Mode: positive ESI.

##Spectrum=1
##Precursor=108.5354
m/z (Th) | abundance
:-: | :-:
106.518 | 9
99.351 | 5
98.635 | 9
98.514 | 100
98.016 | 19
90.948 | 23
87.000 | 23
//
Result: Reads as inorganic or metal-containing ion. A better scan would help confirm this. (p = 0.74). Observed at 1.3 min.

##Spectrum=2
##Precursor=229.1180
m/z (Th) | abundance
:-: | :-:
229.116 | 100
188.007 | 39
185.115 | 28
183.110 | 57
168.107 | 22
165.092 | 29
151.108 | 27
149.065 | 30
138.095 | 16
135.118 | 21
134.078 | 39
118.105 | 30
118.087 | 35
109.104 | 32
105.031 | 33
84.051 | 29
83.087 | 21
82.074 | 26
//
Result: The ion is C10H17N2O4+. A better scan would help confirm this. Observed at 1.2 min.

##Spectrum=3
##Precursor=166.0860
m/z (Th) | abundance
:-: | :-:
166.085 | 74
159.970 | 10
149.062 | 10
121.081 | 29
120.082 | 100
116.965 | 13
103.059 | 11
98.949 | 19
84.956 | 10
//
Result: Tentative composition C9H12NO2+. A better scan would help confirm this. Observed at 0.8 min.

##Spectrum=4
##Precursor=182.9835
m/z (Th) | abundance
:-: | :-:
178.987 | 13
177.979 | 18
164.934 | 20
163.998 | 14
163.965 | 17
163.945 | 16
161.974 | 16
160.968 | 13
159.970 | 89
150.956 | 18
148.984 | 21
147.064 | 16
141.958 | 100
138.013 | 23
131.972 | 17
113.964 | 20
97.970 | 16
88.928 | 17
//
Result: Reads as inorganic or metal-containing ion. A better scan would help confirm this. (p = 0.77). Observed at 0.8 min.

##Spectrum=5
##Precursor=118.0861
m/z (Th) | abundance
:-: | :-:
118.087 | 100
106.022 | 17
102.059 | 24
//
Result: Tentative composition C5H12NO2+. A better scan would help confirm this. Observed at 0.8 min.

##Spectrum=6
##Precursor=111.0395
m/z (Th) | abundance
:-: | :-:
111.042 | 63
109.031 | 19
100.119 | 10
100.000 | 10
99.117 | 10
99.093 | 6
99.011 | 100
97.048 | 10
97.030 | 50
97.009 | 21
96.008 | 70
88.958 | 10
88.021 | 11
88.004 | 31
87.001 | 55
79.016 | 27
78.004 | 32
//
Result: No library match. Formula: undetermined. Observed at 1.2 min.

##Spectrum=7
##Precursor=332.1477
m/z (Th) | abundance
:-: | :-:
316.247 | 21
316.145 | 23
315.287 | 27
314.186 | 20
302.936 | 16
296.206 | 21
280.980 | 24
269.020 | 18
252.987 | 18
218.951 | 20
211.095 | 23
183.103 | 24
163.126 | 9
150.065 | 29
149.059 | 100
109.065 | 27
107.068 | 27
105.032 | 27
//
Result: Tentative composition C18H22NO5+. A better scan would help confirm this. Much of the strong signal is not assigned to this ion. Observed at 1.1 min.

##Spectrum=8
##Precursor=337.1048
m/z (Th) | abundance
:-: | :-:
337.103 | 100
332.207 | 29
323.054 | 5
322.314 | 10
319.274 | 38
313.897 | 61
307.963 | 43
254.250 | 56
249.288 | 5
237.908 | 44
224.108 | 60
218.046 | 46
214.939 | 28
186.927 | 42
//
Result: Tentative composition C18H18NaO5+. Another ion of the same compound would help confirm this. Much of the strong signal is not assigned to this ion. Observed at 1.2 min.

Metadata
Source: Homo sapiens
Acquired on: maXis
Sample: material: skin swab, Arm; treatment: personal products resumed; clinical group: healthy; time: week 9; method: C18 positive ESI, maXis Q-TOF
Study: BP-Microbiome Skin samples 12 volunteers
